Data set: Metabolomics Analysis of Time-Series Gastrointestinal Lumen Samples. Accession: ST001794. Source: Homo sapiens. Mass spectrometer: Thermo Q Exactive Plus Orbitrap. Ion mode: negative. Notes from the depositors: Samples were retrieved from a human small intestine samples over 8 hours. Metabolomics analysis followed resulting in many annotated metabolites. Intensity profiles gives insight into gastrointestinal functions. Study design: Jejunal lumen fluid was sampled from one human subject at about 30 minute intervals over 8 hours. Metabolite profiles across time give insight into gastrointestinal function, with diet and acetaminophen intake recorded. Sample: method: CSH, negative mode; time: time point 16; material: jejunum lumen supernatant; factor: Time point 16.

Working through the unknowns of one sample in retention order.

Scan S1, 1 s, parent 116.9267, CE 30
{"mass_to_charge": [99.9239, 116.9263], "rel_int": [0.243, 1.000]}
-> Likely inorganic or metal-containing ion.

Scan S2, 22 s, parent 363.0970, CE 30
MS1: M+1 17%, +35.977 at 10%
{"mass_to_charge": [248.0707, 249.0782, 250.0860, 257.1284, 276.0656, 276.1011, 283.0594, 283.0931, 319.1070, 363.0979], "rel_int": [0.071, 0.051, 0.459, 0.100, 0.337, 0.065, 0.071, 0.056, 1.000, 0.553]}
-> Precursor loses CO2 to 319.1070. No formula scored well. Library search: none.

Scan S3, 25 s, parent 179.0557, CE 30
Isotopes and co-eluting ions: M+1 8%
{"mass_to_charge": [122.0341, 135.0434, 137.0226, 140.0448, 151.0382, 164.0321, 179.0557], "rel_int": [0.046, 0.040, 0.132, 0.009, 0.057, 0.138, 1.000], "ion": ["", "C6H5N3O-•", "C5H3N3O2-•", "C5H6N3O2- loss of C2HN", "C6H5N3O2-•", "C6H4N4O2-•", "C7H7N4O2- (precursor)"]}
-> Likely formula C7H8N4O2 ([M-H]-, ion C7H7N4O2-).
Possible structures for C7H8N4O2 [M-H]- (probability): Theophylline, Cn1c(=O)c2[nH]cnc2n(C)c1=O, p=0.23; 1,9-dimethyl-7H-purine-6,8-dione, Cn1cnc2c([nH]c(=O)n2C)c1=O, p=0.08; Paraxanthine, Cn1c(O)nc2ncn(C)c2c1=O, p=0.06; 1,7-dimethyl-9H-purine-6,8-dione, Cn1cnc2[nH]c(=O)n(C)c2c1=O, p=0.04; other, p=0.59

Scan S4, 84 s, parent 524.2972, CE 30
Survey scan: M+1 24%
{"mass_to_charge": [78.9574, 152.9941, 437.2650, 524.2958], "rel_int": [0.234, 1.000, 0.435, 0.078], "ion": ["", "C3H6O5P-", "C21H42O7P- loss of C3H5NO2", "C24H47NO9P- (precursor)"]}
-> Likely the lipid LPS 18:0 (C24H48NO9P, [M-H]-).

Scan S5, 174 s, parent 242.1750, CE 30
{"mass_to_charge": [179.1970, 181.1578, 201.1170, 224.1635, 225.1478, 242.1750], "rel_int": [0.027, 0.180, 0.056, 0.042, 0.309, 1.000], "ion": ["", "C12H21O- loss of CH3NO2", "", "C13H22NO2- loss of H2O", "C13H21O3- loss of NH3", "C13H24NO3- (precursor)"]}
-> Composition C13H24NO3-; not identified further. A better scan would help confirm this.
Possible structures for C13H25NO3 [M-H]- (probability): 2-amino-8-oxotridecanoic acid, CCCCCC(=O)CCCCCC(N)C(=O)O, p=0.09; 2-amino-4-oxotridecanoic acid, CCCCCCCCCC(=O)CC(N)C(=O)O, p=0.04; Val-C8:0, CCCCCCCC(=O)NC(C(=O)O)C(C)C, p=0.03; other, p=0.84

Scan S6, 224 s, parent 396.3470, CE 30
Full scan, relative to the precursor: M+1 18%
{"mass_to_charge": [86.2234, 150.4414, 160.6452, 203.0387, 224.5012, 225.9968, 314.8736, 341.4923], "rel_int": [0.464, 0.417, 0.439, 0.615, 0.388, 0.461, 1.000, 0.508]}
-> Tentative composition C24H46NO3-. Some main peaks are unassigned, so the spectrum may be mixed.

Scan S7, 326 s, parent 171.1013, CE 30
{"mass_to_charge": [89.0231, 127.0753, 127.1118, 139.9709, 171.1012], "rel_int": [0.067, 0.177, 0.063, 0.040, 1.000], "ion": ["C3H5O3- loss of C6H10", "C7H11O2- loss of C2H4O", "C8H15O- loss of CO2", "", "C9H15O3- (precursor)"]}
-> Tentative composition C9H15O3-.

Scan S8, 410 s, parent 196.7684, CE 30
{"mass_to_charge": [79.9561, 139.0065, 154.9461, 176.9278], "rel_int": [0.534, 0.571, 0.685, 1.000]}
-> Likely inorganic or metal-containing ion. The spectrum may be mixed.
